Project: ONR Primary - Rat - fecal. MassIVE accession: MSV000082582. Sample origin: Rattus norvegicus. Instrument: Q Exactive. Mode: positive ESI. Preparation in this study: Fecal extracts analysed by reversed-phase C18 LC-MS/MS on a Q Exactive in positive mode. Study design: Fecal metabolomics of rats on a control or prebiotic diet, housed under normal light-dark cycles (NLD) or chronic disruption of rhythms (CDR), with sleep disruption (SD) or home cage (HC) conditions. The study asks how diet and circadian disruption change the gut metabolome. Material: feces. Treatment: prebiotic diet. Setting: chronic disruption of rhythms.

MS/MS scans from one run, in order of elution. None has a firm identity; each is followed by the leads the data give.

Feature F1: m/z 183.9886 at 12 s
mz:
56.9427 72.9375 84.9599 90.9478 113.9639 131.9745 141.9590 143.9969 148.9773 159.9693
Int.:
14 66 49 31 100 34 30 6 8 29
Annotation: Reads as inorganic or metal-containing ion. (p = 0.80)

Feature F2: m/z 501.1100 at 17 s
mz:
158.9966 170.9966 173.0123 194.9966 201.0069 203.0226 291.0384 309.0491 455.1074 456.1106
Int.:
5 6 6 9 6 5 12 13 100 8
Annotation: Reads as metal adduct ion. (p = 0.56)

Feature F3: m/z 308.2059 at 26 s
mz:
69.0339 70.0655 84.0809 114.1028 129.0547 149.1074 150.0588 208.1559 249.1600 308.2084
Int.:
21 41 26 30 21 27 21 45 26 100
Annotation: Small ions: 114.1028 C5H12N3+, 84.0809 C5H10N+, 70.0655 C4H8N+, 69.0339 C4H5O+.

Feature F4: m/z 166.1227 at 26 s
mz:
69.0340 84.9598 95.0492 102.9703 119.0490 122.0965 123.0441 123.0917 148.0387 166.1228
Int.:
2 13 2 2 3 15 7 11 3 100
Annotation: Composition C10H16NO+; not identified further.

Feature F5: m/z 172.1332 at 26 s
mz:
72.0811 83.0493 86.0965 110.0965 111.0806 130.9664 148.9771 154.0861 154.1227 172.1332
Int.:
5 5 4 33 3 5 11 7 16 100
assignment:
[C4H10N+] [C5H7O+ loss of C4H11NO] [C5H12N+ loss of C4H6O2] [C7H12N+ loss of C2H6O2] [C7H11O+ loss of C2H7NO] - - - [C9H16NO+ loss of H2O] [precursor]
Annotation: Likely formula C9H17NO2 ([M+H]+, ion C9H18NO2+). (p = 0.75).
Chance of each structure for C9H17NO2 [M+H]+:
  gabapentin, NCC1(CC(=O)O)CCCCC1 0.08
  2-[(3R,4S)-3-ethylpiperidin-4-yl]acetic acid, CCC1CNCCC1CC(=O)O 0.03
  none of these 0.89

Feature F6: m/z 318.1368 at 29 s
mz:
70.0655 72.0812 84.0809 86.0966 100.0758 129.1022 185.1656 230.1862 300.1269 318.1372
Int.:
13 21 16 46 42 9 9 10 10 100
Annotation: Precursor loses H2O to 300.1269. Small ions: 100.0758 C5H10NO+, 86.0966 C5H12N+, 84.0809 C5H10N+, 72.0812 C4H10N+, 70.0655 C4H8N+.

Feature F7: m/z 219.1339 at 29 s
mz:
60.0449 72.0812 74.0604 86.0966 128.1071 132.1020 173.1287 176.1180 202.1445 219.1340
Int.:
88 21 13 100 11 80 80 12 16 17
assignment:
[C2H6NO+] [C4H10N+] [C3H8NO+] [C5H12N+] [C7H14NO+ loss of C2H5NO3] [C6H14NO2+ loss of C3H5NO2] [C8H17N2O2+ loss of CH2O2] - - [precursor]
Annotation: Likely formula C9H18N2O4 ([M+H]+, ion C9H19N2O4+). (p = 0.96).
Chance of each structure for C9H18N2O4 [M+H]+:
  Serylleucine, CC(C)CC(NC(=O)C(N)CO)C(=O)O 0.30
  Ser-Ile, CCC(C)C(NC(=O)C(N)CO)C(=O)O 0.13
  none of these 0.57

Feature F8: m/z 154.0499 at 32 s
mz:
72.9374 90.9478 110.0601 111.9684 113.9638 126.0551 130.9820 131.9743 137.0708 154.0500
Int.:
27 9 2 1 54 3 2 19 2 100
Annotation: Reads as inorganic or metal-containing ion. (p = 0.80)

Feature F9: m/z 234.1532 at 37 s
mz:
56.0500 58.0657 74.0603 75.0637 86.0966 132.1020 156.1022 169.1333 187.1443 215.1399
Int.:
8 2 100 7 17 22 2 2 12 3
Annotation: [M+H]+ of C10H20N2O4; a weak lead is Ile-Thr, CCC(C)C(N)C(=O)NC(C(=O)O)C(C)O or something close to it. What was isolated is the M+1 isotope of that ion. (p = 0.50)

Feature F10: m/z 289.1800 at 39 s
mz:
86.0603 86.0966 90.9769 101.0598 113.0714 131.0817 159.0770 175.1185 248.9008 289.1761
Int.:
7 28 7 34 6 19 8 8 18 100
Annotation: Small ions: 113.0714 C5H9N2O+, 101.0598 C5H9O2+, 86.0966 C5H12N+, 86.0603 C4H8NO+.

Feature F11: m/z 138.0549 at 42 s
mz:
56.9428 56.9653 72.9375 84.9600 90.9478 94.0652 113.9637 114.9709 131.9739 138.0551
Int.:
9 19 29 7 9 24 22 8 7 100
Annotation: Composition C7H8NO2+; not identified further.

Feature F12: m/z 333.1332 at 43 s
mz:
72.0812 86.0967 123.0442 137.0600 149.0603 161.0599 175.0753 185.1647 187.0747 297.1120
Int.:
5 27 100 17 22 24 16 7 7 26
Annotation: Precursor loses 2 H2O to 297.1120. Small ions: 123.0442 C7H7O2+, 86.0967 C5H12N+, 72.0812 C4H10N+.

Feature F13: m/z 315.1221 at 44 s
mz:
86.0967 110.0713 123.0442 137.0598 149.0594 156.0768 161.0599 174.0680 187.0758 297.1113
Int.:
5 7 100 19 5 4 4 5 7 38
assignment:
- - [C7H7O2+] [C8H9O2+] [C9H9O2+] - - - [C12H11O2+] [C18H17O4+ loss of H2O]
Annotation: Likely formula C18H18O5 ([M+H]+, ion C18H19O5+). (p = 0.74)

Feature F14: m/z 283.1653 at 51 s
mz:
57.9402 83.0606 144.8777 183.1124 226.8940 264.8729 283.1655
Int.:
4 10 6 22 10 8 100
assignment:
- [C4H7N2+] - [C9H15N2O2+] - - [precursor]
Annotation: Ion formula probably C14H23N2O4+. This ion alone may not settle the call. (p = 0.59)

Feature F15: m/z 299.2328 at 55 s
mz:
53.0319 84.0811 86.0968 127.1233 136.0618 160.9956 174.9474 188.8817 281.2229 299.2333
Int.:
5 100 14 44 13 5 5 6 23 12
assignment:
- [C5H10N+] [C5H12N+] [C7H15N2+] - - - - [C16H29N2O2+ loss of H2O] [precursor]
Annotation: Tentatively the lipid FA 10:1 amide of lysine (C16H30N2O3, [M+H]+). (p = 0.62)

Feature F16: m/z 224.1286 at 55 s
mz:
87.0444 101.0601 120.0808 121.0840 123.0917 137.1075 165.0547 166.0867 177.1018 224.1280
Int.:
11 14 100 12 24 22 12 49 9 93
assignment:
[C4H7O2+] [C5H9O2+] [C8H10N+] - - - [C9H9O3+ loss of C3H9N] [C9H12NO2+ loss of C3H6O] - [precursor]
Annotation: Ion formula probably C12H18NO3+. (p = 0.76)

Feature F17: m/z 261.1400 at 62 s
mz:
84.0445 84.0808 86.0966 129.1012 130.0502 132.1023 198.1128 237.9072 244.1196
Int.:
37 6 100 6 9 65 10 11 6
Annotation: Small ions: 132.1023 C6H14NO2+, 86.0966 C5H12N+, 84.0445 C4H6NO+.

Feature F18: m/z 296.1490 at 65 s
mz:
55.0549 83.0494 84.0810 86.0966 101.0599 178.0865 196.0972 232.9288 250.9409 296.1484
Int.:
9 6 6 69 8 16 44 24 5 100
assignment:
[C4H7+] [C5H7O+] [C5H10N+] [C5H12N+] [C5H9O2+] [C10H12NO2+] [C10H14NO3+] - - [precursor]
Annotation: Ion formula probably C15H22NO5+. (p = 0.85)

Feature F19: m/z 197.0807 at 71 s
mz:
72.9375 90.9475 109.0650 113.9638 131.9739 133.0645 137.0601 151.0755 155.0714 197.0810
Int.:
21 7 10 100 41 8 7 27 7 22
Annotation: Likely formula C10H12O4 ([M+H]+, ion C10H13O4+). Much of the strong signal is not assigned to this ion.

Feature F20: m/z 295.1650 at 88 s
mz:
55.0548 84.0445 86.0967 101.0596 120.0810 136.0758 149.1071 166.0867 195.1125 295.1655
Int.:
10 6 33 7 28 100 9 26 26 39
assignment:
[C4H7+] [C4H6NO+] [C5H12N+] [C5H9O2+] [C8H10N+] [C8H10NO+] [C9H13N2+] [C9H12NO2+] [C10H15N2O2+] [precursor]
Annotation: [M+H]+ of C15H22N2O4; probably H-Tyr-Leu-OH, CC(C)CC(NC(=O)C(N)Cc1ccc(O)cc1)C(=O)O or a near isomer. (p = 0.82).
Chance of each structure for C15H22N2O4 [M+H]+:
  H-Tyr-Ile-OH, CCC(C)C(NC(=O)C(N)Cc1ccc(O)cc1)C(=O)O 0.14
  H-Tyr-Leu-OH, CC(C)CC(NC(=O)C(N)Cc1ccc(O)cc1)C(=O)O 0.13
  none of these 0.73

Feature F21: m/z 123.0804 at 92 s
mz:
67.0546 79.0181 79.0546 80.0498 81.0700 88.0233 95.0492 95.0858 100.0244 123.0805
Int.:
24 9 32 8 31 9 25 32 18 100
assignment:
[C5H7+ loss of C3H4O] [C5H3O+ loss of C3H8] [C6H7+ loss of C2H4O] - [C6H9+ loss of C2H2O] - [C6H7O+ loss of C2H4] [C7H11+ loss of CO] - [precursor]
Annotation: Likely formula C8H10O ([M+H]+, ion C8H11O+). (p = 0.83).
Chance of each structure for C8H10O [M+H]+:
  4-Ethylphenol, CCc1ccc(O)cc1 0.04
  2-Phenylethanol, OCCc1ccccc1 0.03
  2-Ethylphenol, CCc1ccccc1O 0.03
  none of these 0.90

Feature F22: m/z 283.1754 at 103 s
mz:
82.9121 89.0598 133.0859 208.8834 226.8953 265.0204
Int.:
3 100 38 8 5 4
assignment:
- [C4H9O2+] [C6H13O3+] - - -
Annotation: Tentatively Hexaethylene glycol, OCCOCCOCCOCCOCCOCCO (C12H26O7, [M+H]+). (p = 0.64).
Chance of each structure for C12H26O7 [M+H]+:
  Hexaethylene glycol, OCCOCCOCCOCCOCCOCCO 0.64
  none of these 0.36

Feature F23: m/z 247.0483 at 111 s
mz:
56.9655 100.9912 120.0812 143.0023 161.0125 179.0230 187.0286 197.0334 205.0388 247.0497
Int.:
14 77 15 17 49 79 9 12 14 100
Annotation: Probably not a sample metabolite as such: calcium adduct ion, CaC8H15O6+. (p = 0.80)

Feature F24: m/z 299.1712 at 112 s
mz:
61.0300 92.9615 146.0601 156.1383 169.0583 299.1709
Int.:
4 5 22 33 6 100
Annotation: Small ions: 156.1383 C9H18NO+. Formula candidates: C13H23N4O4+ (61% of fragment height).

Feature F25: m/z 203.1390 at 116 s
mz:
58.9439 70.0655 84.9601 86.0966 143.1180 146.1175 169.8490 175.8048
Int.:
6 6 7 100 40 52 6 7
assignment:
- [C4H8N+] - [C5H12N+] [C7H15N2O+ loss of C2H4O2] [C7H16NO2+ loss of C2H3NO] - -
Annotation: [M+H]+ of C9H18N2O3; a weak lead is methyl (2S)-2-[(2-aminoacetyl)amino]-4-methylpentanoate, COC(=O)C(CC(C)C)NC(=O)CN or something close to it. (p = 0.66).
Chance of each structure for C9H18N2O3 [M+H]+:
  methyl (2S)-2-[(2-aminoacetyl)amino]-4-methylpentanoate, COC(=O)C(CC(C)C)NC(=O)CN 0.66
  methyl (2S,3S)-2-[(2-aminoacetyl)amino]-3-methylpentanoate, CCC(C)C(NC(=O)CN)C(=O)OC 0.03
  none of these 0.31

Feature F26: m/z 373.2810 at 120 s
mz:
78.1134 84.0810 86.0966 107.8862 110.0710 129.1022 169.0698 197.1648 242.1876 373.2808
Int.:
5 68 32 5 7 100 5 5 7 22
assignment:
- [C5H10N+] [C5H12N+] - [C5H8N3+] [C6H13N2O+] - [C11H21N2O+] - [precursor]
Annotation: [M+H]+ of C18H36N4O4; a weak lead is Leu-Lys-Leu, CC(C)CC(N)C(=O)NC(CCCCN)C(=O)NC(CC(C)C)C(=O)O or something close to it. (p = 0.52)

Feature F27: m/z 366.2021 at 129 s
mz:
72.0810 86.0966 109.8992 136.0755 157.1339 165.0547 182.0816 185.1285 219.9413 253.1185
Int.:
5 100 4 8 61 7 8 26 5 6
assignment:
[C4H10N+] [C5H12N+] - [C8H10NO+] [C8H17N2O+] [C9H9O3+] [C9H12NO3+] [C9H17N2O2+] - [C12H17N2O4+]
Annotation: [M+H]+ of C18H27N3O5; a weak lead is Ala-Ile-Tyr, CCC(C)C(NC(=O)C(C)N)C(=O)NC(Cc1ccc(O)cc1)C(=O)O or something close to it. (p = 0.52).
Chance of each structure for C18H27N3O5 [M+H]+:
  Ile-Ala-Tyr, CCC(C)C(N)C(=O)NC(C)C(=O)NC(Cc1ccc(O)cc1)C(=O)O 0.17
  Ala-Ile-Tyr, CCC(C)C(NC(=O)C(C)N)C(=O)NC(Cc1ccc(O)cc1)C(=O)O 0.10
  Leu-Ala-Tyr, CC(C)CC(N)C(=O)NC(C)C(=O)NC(Cc1ccc(O)cc1)C(=O)O 0.06
  none of these 0.67

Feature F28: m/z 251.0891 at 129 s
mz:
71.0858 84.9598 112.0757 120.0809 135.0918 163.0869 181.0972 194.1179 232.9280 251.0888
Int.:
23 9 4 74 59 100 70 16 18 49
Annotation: Small ions: 135.0918 C8H11N2+, 120.0809 C8H10N+, 71.0858 C5H11+.

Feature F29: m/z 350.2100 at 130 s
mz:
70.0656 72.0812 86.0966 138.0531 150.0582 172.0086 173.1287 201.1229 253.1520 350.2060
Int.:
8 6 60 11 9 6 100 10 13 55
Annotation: Small ions: 173.1287 C8H17N2O2+, 86.0966 C5H12N+, 72.0812 C4H10N+, 70.0656 C4H8N+. Formula candidates: C15H32N3O4S+ (77% of fragment height).

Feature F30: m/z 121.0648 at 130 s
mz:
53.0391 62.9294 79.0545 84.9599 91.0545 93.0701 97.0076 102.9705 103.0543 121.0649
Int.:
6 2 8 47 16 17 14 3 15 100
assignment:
[C4H5+ loss of C4H4O] - [C6H7+ loss of C2H2O] - [C7H7+ loss of CH2O] [C7H9+ loss of CO] - - [C8H7+ loss of H2O] [precursor]
Annotation: Composition C8H9O+; not identified further. (p = 0.96)
